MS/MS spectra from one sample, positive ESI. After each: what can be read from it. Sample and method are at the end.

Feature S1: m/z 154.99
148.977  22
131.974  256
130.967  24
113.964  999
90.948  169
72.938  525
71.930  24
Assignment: Likely inorganic or metal-containing ion. Confidence 0.80. RT 4.2 min.

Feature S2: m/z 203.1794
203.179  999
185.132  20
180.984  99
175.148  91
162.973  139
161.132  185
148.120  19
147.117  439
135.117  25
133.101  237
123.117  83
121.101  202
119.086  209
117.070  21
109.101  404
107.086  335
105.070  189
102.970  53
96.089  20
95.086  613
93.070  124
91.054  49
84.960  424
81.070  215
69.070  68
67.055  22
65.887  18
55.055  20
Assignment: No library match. No formula scored well. Fragments with one fitting formula: 147.117 C11H15+, 123.117 C9H15+, 119.086 C9H11+, 109.101 C8H13+, 107.086 C8H11+, 105.070 C8H9+, 95.086 C7H11+, 93.070 C7H9+, 91.054 C7H7+, 81.070 C6H9+, 69.070 C5H9+. RT 4.1 min.

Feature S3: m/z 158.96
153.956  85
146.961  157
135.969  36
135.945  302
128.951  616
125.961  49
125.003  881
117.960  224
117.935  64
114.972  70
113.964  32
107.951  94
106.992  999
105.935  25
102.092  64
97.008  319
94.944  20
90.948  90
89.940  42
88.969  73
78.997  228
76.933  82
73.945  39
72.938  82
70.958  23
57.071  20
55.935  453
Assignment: Probably not a sample metabolite as such: calcium adduct ion, CaC4H2NO2Na+. Confidence 0.69. RT 4.1 min.

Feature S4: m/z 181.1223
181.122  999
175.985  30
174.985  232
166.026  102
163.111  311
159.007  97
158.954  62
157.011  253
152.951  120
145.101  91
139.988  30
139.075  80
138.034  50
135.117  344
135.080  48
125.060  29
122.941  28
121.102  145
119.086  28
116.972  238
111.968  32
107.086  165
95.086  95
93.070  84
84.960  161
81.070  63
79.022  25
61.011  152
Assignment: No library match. No formula scored well. Fragments with one fitting formula: 135.080 C9H11O+, 125.060 C7H9O2+, 119.086 C9H11+, 107.086 C8H11+, 95.086 C7H11+, 93.070 C7H9+, 81.070 C6H9+. RT 4.1 min.

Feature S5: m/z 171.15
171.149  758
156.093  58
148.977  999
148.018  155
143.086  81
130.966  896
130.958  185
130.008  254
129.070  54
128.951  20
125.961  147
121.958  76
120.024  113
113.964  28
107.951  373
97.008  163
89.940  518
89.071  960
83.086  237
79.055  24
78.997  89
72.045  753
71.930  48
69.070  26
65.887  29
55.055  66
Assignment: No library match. No formula scored well. Fragments with one fitting formula: 89.071 C3H9N2O+, 83.086 C6H11+, 72.045 C3H6NO+, 55.055 C4H7+. RT 4.2 min.

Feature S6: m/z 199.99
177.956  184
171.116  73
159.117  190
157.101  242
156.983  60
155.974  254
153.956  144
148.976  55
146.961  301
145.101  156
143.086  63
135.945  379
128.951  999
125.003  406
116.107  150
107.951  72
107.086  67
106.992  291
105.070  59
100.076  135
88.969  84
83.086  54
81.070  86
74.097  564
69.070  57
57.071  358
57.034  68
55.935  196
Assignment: Probably not a sample metabolite as such: iron adduct ion, FeC4H13O3Cl+. Confidence 0.94. RT 4.2 min.

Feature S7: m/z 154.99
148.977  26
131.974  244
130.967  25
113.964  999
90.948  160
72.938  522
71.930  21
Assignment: Likely inorganic or metal-containing ion. Confidence 0.80. RT 4.2 min.

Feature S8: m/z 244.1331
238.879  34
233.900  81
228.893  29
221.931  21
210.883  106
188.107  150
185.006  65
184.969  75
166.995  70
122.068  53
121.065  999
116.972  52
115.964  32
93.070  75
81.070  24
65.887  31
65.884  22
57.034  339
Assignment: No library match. No formula scored well. Fragments with one fitting formula: 121.065 C8H9O+, 93.070 C7H9+, 57.034 C3H5O+. RT 4.2 min.

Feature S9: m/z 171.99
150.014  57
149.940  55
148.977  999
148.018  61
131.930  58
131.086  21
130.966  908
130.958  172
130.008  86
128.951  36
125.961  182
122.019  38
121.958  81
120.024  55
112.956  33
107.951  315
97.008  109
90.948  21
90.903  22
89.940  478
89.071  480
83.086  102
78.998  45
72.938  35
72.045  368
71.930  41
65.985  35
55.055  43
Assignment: Likely inorganic or metal-containing ion. Confidence 0.80. RT 4.2 min.

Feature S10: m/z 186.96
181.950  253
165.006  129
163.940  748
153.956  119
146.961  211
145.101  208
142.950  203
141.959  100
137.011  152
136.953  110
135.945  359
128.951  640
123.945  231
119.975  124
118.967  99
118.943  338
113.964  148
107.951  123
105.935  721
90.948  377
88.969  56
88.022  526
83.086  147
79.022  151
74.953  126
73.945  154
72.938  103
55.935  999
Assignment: Likely inorganic or metal-containing ion. Confidence 0.80. RT 4.1 min.

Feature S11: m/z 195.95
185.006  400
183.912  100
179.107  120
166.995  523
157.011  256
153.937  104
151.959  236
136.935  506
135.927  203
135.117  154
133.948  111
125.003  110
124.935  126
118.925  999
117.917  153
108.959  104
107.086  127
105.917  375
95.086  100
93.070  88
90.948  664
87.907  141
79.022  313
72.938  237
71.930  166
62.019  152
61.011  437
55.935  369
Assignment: Likely inorganic or metal-containing ion. Confidence 0.80. RT 4.1 min.

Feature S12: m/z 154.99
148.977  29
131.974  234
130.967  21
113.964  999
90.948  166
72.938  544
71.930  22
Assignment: Likely inorganic or metal-containing ion. Confidence 0.80. RT 4.1 min.

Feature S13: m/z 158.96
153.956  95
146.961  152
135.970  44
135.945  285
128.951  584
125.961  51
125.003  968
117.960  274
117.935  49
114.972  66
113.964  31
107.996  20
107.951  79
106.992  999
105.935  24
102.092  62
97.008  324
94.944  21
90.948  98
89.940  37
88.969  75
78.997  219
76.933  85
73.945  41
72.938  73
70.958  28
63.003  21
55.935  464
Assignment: Probably not a sample metabolite as such: calcium adduct ion, CaC4H2NO2Na+. Confidence 0.69. RT 4.2 min.

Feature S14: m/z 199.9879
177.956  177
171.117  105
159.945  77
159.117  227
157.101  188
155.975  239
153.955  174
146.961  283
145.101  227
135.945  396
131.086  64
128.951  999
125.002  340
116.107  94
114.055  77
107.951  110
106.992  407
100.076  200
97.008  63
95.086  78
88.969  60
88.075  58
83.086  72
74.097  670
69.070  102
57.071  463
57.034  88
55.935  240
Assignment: Probably not a sample metabolite as such: iron adduct ion, FeC5H8N2O3+. Confidence 0.96. RT 4.2 min.

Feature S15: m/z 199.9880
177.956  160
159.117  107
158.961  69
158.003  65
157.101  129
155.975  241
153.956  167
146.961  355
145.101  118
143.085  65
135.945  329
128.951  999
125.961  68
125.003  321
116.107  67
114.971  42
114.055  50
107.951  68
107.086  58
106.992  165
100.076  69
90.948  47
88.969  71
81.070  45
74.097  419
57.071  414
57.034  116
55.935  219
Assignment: Probably not a sample metabolite as such: iron adduct ion, FeC5H8N2O3+. Confidence 0.96. RT 4.1 min.

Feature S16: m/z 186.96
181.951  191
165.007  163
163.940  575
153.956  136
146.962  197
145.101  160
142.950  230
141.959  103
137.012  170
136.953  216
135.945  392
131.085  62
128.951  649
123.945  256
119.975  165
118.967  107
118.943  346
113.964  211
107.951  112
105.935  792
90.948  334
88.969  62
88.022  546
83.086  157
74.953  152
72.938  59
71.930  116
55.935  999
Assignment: Likely inorganic or metal-containing ion. Confidence 0.80. RT 4.2 min.

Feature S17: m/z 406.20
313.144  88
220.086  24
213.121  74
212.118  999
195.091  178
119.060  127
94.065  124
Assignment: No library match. No formula scored well. Fragments with one fitting formula: 119.060 C7H7N2+, 94.065 C6H8N+. RT 4.1 min.

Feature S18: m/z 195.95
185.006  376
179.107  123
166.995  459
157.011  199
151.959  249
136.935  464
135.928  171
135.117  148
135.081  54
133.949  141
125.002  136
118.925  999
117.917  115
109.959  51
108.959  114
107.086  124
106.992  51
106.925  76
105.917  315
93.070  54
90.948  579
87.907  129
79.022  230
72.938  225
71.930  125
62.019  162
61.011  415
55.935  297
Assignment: Likely inorganic or metal-containing ion. Confidence 0.80. RT 4.2 min.

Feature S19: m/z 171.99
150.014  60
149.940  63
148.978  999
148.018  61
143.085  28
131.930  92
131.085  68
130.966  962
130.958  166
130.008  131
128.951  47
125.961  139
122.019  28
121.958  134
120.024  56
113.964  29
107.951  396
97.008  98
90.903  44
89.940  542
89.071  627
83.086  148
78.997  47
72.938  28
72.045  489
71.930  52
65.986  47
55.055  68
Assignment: Likely inorganic or metal-containing ion. Confidence 0.80. RT 4.2 min.

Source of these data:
Organism: Euphorbiaceae
Instrument: Q-Exactive Plus
Preparation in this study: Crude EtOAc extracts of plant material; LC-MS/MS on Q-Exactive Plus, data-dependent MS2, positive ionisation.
Method: Q-Exactive Plus, ddMS2, positive mode
Material: plant crude extract
Extract: ethyl acetate
Setting: New Caledonia
Study: New Caledonian Euphorbiaceae part2
